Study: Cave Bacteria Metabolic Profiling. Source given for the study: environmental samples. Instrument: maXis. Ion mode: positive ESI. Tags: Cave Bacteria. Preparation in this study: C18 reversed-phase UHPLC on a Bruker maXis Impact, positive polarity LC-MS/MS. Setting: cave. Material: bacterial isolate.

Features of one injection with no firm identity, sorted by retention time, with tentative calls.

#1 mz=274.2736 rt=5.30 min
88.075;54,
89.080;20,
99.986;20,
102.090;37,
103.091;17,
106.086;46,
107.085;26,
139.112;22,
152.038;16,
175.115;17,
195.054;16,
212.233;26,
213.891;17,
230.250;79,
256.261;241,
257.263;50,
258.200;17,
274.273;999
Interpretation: Best ion formula, uncertain: C16H36NO2+. Confidence 0.86.
Possible structures (probability): Palmitic acid, CCCCCCCCCCCCCCCC(=O)O as [M+NH4]+ (0.24) | Lauryldiethanolamine, CCCCCCCCCCCCN(CCO)CCO as [M+H]+ (0.12) | not listed (0.64)
Peak assignments: 88.075 C4H10NO+ | 102.090 C5H12NO+ | 106.086 C4H12NO2+ | 107.085 C8H11+ | 139.112 C9H15O+ | 230.250 C14H32NO+ | 256.261 C16H34NO+ | 274.273 C16H36NO2+ (precursor)

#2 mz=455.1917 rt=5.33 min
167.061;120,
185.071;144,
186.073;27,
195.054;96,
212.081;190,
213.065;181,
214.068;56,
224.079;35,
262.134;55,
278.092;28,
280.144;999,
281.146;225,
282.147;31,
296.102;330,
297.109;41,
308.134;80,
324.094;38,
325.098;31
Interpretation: Best ion formula, uncertain: C23H27N4O6+. Confidence 0.53.
Peak assignments: 167.061 C11H7N2+ | 185.071 C11H9N2O+ | 195.054 C12H7N2O+ | 212.081 C12H10N3O+ | 213.065 C12H9N2O2+ | 262.134 C17H16N3+ | 280.144 C17H18N3O+ | 296.102 C16H14N3O3+

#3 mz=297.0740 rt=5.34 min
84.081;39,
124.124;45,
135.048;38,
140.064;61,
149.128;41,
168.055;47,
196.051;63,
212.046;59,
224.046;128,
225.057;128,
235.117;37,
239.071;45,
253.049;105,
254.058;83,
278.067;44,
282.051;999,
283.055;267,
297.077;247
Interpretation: C17H13O5+; most likely C17H12O5 as [M+H]+. No structure assigned. Confidence 0.87.
Peak assignments: 225.057 C14H9O3+ | 239.071 C15H11O3+ | 253.049 C15H9O4+ | 297.077 C17H13O5+ (precursor)

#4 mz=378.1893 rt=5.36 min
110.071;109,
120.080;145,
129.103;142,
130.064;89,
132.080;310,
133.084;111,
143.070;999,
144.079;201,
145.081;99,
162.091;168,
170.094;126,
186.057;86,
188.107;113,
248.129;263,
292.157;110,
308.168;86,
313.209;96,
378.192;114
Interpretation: Best ion formula, uncertain: C20H28NO6+. Confidence 0.54.
Possible structures for C20H27NO6 [M+H]+ (probability): C=C(C)C(=O)OCC(O)CN(CC(O)COC(=O)C(=C)C)c1ccccc1 (0.22) | not listed (0.78)
Peak assignments: 120.080 C8H10N+ | 130.064 C9H8N+ | 132.080 C9H10N+ | 143.070 C7H11O3+ | 144.079 C10H10N+ | 162.091 C10H12NO+ | 186.057 C11H8NO2+ | 188.107 C12H14NO+ | 248.129 C14H18NO3+ | 292.157 C16H22NO4+ | 378.192 C20H28NO6+ (precursor)

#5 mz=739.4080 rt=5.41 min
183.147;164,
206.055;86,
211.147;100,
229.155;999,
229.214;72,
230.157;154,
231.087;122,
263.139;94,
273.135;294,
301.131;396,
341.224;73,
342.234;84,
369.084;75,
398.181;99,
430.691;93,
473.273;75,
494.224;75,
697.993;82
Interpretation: C37H55N8O8+; most likely C37H54N8O8 as [M+H]+. No structure assigned. This scan alone may not settle the call. Confidence 0.71.
Peak assignments: 211.147 C16H19+ | 342.234 C12H32N5O6+

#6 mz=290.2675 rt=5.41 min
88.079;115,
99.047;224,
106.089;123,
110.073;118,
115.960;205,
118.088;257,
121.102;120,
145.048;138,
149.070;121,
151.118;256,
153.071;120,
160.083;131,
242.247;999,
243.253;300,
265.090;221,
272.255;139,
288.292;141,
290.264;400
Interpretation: Best ion formula, uncertain: C16H36NO3+. This scan alone may not settle the call. Some main peaks are unassigned, so the spectrum may be mixed.

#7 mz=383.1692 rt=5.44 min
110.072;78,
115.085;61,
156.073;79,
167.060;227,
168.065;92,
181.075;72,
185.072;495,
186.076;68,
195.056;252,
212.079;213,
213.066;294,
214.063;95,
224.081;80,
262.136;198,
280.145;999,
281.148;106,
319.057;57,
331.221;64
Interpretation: Best ion formula, uncertain: C20H23N4O4+. Confidence 0.67.
Peak assignments: 110.072 C5H8N3+ | 115.085 C5H11N2O+ | 167.060 C11H7N2+ | 181.075 C12H9N2+ | 185.072 C11H9N2O+ | 195.056 C12H7N2O+ | 213.066 C12H9N2O2+ | 224.081 C13H10N3O+ | 262.136 C17H16N3+ | 280.145 C17H18N3O+

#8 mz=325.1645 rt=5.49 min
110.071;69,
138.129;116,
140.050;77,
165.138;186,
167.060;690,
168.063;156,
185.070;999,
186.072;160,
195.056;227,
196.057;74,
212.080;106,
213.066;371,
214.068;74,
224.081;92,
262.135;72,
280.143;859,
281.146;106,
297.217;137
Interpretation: C18H21N4O2+; most likely C18H20N4O2 as [M+H]+. No structure assigned. Confidence 0.82.
Peak assignments: 110.071 C5H8N3+ | 138.129 C9H16N+ | 140.050 C10H6N+ | 165.138 C10H17N2+ | 167.060 C11H7N2+ | 185.070 C11H9N2O+ | 195.056 C12H7N2O+ | 212.080 C12H10N3O+ | 213.066 C12H9N2O2+ | 224.081 C13H10N3O+ | 262.135 C17H16N3+ | 280.143 C17H18N3O+

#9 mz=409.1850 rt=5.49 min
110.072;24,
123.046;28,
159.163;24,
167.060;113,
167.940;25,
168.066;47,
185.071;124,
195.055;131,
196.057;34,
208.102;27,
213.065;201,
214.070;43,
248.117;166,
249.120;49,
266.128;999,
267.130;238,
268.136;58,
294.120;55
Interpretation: [M+H]+ of C22H24N4O4; a weak lead is CC(C)C(NC(=O)c1cc2c(cn1)[nH]c1ccccc12)C(=O)N1CCCC1C(=O)O or something close to it. Confidence 0.61.
Possible structures for C22H24N4O4 [M+H]+ (probability): CC(C)C(NC(=O)c1cc2c(cn1)[nH]c1ccccc12)C(=O)N1CCCC1C(=O)O (0.61) | not listed (0.39)
Peak assignments: 167.060 C11H7N2+ | 168.066 C8H10NO3+ | 185.071 C11H9N2O+ | 195.055 C12H7N2O+ | 213.065 C12H9N2O2+ | 248.117 C16H14N3+ | 266.128 C16H16N3O+

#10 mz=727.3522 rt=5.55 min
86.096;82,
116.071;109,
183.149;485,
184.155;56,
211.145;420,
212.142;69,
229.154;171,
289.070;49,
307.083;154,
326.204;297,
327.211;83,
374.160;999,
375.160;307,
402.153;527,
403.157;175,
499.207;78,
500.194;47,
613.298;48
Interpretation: Small ions: 116.071 C5H10NO2+, 86.096 C5H12N+.

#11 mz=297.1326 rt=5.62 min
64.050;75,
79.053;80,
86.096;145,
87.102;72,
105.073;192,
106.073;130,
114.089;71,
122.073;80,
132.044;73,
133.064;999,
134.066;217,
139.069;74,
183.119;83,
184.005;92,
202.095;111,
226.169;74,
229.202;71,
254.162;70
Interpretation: Small ions: 86.096 C5H12N+.

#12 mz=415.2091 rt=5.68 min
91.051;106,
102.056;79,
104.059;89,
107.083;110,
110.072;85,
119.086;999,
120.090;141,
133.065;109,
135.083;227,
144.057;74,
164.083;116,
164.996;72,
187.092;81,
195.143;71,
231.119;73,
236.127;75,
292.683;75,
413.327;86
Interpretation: C22H32NaO6+; most likely C22H32O6 as [M+Na]+. No structure assigned. This scan alone may not settle the call. Confidence 0.76.
Possible structures for C22H32O6 [M+Na]+ (probability): CC(=O)OC1(C)C(OC(=O)C2(C)OC2C)CCC2(C)CC(=O)C(=C(C)C)CC21 (0.24) | not listed (0.76)
Peak assignments: 119.086 C9H11+ | 133.065 C9H9O+ | 231.119 C9H20NaO5+

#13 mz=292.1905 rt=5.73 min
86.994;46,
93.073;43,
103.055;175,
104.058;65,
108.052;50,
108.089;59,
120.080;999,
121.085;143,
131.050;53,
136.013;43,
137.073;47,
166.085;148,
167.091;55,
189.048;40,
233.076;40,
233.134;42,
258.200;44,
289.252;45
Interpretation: [M+H]+ of C17H25NO3; a weak lead is Phe-C8:0, CCCCCCCC(=O)NC(Cc1ccccc1)C(=O)O or something close to it. Likely class: Carboxylic acids and derivatives. Confidence 0.58.
Possible structures for C17H25NO3 [M+H]+ (probability): Phe-C8:0, CCCCCCCC(=O)NC(Cc1ccccc1)C(=O)O (0.23) | 2-[(3-ethyl-4-methylpentanoyl)amino]-3-phenylpropanoic acid, CCC(CC(=O)NC(Cc1ccccc1)C(=O)O)C(C)C (0.05) | not listed (0.72)
Peak assignments: 103.055 C8H7+ | 120.080 C8H10N+ | 131.050 C9H7O+ | 166.085 C9H12NO2+

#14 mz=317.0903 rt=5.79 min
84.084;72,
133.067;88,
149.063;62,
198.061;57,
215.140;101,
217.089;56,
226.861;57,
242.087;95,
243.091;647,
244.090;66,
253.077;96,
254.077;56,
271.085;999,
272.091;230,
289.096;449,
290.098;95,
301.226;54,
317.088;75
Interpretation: Best ion formula, uncertain: C17H14N2NaO3+. This ion alone may not settle the call. Confidence 0.78.
Peak assignments: 253.077 C16H10N2Na+ | 271.085 C16H12N2NaO+ | 289.096 C16H14N2NaO2+ | 317.088 C17H14N2NaO3+ (precursor)

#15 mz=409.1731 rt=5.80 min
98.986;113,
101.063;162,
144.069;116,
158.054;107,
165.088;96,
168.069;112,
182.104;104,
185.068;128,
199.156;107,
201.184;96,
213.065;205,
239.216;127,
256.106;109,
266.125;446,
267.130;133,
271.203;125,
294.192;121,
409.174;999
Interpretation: Best ion formula, uncertain: C21H26N2NaO5+. This ion alone may not settle the call. Confidence 0.63.
Peak assignments: 182.104 C6H16NO5+ | 185.068 C9H10N2NaO+ | 409.174 C21H26N2NaO5+ (precursor)

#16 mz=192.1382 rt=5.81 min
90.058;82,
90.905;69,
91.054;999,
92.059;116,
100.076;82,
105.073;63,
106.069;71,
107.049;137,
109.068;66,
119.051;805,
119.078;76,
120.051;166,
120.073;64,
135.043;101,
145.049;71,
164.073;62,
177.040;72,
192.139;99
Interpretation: The ion is C12H18NO+. This scan alone may not settle the call. Confidence 0.97.
Peak assignments: 91.054 C7H7+ | 100.076 C5H10NO+ | 107.049 C7H7O+ | 119.051 C8H7O+ | 192.139 C12H18NO+ (precursor)

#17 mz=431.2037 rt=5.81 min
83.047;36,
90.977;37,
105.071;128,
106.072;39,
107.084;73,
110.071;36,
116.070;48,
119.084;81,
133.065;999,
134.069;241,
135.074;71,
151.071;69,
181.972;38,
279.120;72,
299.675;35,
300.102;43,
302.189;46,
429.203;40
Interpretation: Best ion formula, uncertain: C24H31O7+. This scan alone may not settle the call. Confidence 0.80.
Peak assignments: 105.071 C8H9+ | 107.084 C8H11+ | 133.065 C9H9O+ | 279.120 C15H19O5+

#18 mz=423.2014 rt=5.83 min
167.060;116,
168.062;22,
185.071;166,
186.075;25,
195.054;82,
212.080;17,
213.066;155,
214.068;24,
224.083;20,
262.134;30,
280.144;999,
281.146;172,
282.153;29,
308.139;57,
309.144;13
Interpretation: [M+H]+ of C23H26N4O4; a weak lead is CC(C)CC(NC(=O)c1cc2c(cn1)[nH]c1ccccc12)C(=O)N1CCCC1C(=O)O or something close to it. Likely class: Carboxylic acids and derivatives. Confidence 0.67.
Possible structures for C23H26N4O4 [M+H]+ (probability): CC(C)CC(NC(=O)c1cc2c(cn1)[nH]c1ccccc12)C(=O)N1CCCC1C(=O)O (0.67) | CCC(C)C(NC(=O)c1cc2c(cn1)[nH]c1ccccc12)C(=O)N1CCCC1C(=O)O (0.06) | not listed (0.27)
Peak assignments: 167.060 C11H7N2+ | 185.071 C11H9N2O+ | 213.066 C12H9N2O2+ | 280.144 C17H18N3O+ | 308.139 C18H18N3O2+

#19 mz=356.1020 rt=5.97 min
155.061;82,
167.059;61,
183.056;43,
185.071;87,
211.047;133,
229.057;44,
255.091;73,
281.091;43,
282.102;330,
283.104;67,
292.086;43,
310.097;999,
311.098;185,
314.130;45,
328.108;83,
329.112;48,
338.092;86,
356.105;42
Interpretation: [M+H]+ of C21H13N3O3; a weak lead is Pityriacitrin B, O=C(O)c1cc2c([nH]c3ccccc32)c(C(=O)c2c[nH]c3ccccc23)n1 or something close to it. Confidence 0.51.
Possible structures for C21H13N3O3 [M+H]+ (probability): Pityriacitrin B, O=C(O)c1cc2c([nH]c3ccccc32)c(C(=O)c2c[nH]c3ccccc23)n1 (0.43) | O=C(O)c1cc2c([nH]c3ccccc32)c(=O)c(-c2c[nH]c3ccccc23)n1 (0.10) | not listed (0.47)
Peak assignments: 155.061 C10H7N2+ | 183.056 C11H7N2O+ | 185.071 C11H9N2O+ | 255.091 C18H11N2+ | 282.102 C19H12N3+ | 310.097 C20H12N3O+ | 328.108 C20H14N3O2+ | 338.092 C21H12N3O2+ | 356.105 C21H14N3O3+ (precursor)

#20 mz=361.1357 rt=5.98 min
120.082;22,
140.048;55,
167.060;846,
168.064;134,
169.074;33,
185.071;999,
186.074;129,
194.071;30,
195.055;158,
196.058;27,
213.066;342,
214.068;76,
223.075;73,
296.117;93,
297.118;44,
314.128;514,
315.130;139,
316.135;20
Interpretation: Tentatively O=C(NC(Cc1ccccc1)C(=O)O)c1nccc2c1[nH]c1ccccc12 (C21H17N3O3, [M+H]+). Likely class: Carboxylic acids and derivatives. The selected precursor is its M+1 isotope peak. Confidence 0.66.

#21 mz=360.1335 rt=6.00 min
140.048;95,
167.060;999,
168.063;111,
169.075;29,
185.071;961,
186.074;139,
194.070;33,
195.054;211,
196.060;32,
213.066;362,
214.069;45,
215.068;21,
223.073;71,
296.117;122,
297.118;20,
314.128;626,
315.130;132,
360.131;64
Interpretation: [M+H]+ of C21H17N3O3, probably O=C(NC(Cc1ccccc1)C(=O)O)c1nccc2c1[nH]c1ccccc12. Likely class: Carboxylic acids and derivatives. Confidence 0.73.
Possible structures for C21H17N3O3 [M+H]+ (probability): O=C(NC(Cc1ccccc1)C(=O)O)c1nccc2c1[nH]c1ccccc12 (0.73) | O=C(NC(Cc1ccccc1)C(=O)O)c1cc2c(cn1)[nH]c1ccccc12 (0.06) | not listed (0.21)
Peak assignments: 167.060 C11H7N2+ | 185.071 C11H9N2O+ | 195.054 C12H7N2O+ | 213.066 C12H9N2O2+ | 296.117 C20H14N3+ | 314.128 C20H16N3O+ | 360.131 C21H18N3O3+ (precursor)

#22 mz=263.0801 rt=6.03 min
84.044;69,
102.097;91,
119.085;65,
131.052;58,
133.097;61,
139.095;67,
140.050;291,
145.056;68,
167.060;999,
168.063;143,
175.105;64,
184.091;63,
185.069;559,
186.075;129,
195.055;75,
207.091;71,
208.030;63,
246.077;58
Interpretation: Tentatively furan-2-yl(9H-pyrido[3,4-b]indol-1-yl)methanone, O=C(c1ccco1)c1nccc2c1[nH]c1ccccc12 (C16H10N2O2, [M+H]+). Confidence 0.60.
Possible structures for C16H10N2O2 [M+H]+ (probability): furan-2-yl(9H-pyrido[3,4-b]indol-1-yl)methanone, O=C(c1ccco1)c1nccc2c1[nH]c1ccccc12 (0.60) | furan-2-yl(pyrrolo[1,2-a]quinoxalin-4-yl)methanone, O=C(c1ccco1)c1nc2ccccc2n2cccc12 (0.03) | not listed (0.37)
Peak assignments: 140.050 C10H6N+ | 167.060 C11H7N2+ | 195.055 C12H7N2O+ | 207.091 C14H11N2+

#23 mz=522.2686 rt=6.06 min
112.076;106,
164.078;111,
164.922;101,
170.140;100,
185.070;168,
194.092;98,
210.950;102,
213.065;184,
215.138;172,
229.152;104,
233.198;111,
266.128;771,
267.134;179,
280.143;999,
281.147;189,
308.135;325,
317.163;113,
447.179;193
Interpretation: Best ion formula, uncertain: C28H36N5O5+. This scan alone may not settle the call. Confidence 0.73.
Peak assignments: 112.076 C6H10NO+ | 170.140 C7H16N5+ | 185.070 C11H9N2O+ | 194.092 C9H12N3O2+ | 215.138 C10H19N2O3+ | 233.198 C10H25N4O2+ | 308.135 C13H18N5O4+

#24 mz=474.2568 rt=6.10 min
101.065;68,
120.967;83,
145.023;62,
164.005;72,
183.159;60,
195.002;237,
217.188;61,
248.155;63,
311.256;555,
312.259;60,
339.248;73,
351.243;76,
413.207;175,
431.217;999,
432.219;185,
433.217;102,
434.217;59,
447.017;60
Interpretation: Likely the lipid LPE 16:1 (C21H42NO7P, [M+Na]+). Confidence 0.74.
Peak assignments: 120.967 C2H2O4P+ | 413.207 C19H35NaO6P+ | 431.217 C19H37NaO7P+

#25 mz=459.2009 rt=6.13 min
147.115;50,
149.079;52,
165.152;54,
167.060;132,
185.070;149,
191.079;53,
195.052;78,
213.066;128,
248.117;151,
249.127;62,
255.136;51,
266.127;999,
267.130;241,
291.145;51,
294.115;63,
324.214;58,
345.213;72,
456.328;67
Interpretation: Unassigned.
